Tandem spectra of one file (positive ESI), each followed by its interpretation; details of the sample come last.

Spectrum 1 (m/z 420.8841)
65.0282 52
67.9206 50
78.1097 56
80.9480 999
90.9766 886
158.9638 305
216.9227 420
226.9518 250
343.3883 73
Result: Likely inorganic or metal-containing ion. tR 9.8 min.

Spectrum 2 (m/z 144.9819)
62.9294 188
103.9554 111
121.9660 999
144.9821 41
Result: Likely inorganic or metal-containing ion. tR 10.3 min.

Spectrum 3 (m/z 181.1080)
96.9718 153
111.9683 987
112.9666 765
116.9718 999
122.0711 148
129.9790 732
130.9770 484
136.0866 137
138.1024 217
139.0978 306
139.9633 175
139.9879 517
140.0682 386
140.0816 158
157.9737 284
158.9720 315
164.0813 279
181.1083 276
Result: Tentative composition C8H13N4O+. The call may need more than this one scan. Some main peaks are unassigned, so the spectrum may be mixed. tR 9.9 min.

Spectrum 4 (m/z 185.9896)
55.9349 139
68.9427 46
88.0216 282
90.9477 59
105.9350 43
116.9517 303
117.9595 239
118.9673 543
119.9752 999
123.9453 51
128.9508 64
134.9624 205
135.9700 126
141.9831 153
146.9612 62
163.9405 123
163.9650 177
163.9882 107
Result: Likely inorganic or metal-containing ion. tR 8.8 min.

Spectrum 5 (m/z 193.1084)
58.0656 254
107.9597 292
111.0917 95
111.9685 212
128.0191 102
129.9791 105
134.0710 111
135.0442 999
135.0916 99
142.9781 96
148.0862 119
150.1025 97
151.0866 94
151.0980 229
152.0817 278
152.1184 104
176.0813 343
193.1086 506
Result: Tentative composition C9H13N4O+. The call may need more than this one scan. tR 12.8 min.

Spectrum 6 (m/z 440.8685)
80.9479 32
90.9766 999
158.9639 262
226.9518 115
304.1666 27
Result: Likely inorganic or metal-containing ion. tR 9.5 min.

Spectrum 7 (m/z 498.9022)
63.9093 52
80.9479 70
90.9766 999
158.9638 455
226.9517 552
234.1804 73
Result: Reads as salt cluster ion (C7H3O10F6Na6+). tR 10.0 min.

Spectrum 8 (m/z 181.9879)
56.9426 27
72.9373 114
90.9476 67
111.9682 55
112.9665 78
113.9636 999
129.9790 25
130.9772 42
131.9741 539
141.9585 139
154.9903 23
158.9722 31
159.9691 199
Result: Likely inorganic or metal-containing ion. tR 7.4 min.

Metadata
Species: Homo sapiens
Instrument: Q Exactive
Preparation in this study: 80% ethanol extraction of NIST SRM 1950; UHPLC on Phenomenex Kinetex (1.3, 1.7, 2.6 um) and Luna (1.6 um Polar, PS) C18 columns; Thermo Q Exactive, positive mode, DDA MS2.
This injection: material: serum (NIST SRM 1950); extract: 80% ethanol; method: Kinetex 2.6 um C18; dose: dilution factor 625
Data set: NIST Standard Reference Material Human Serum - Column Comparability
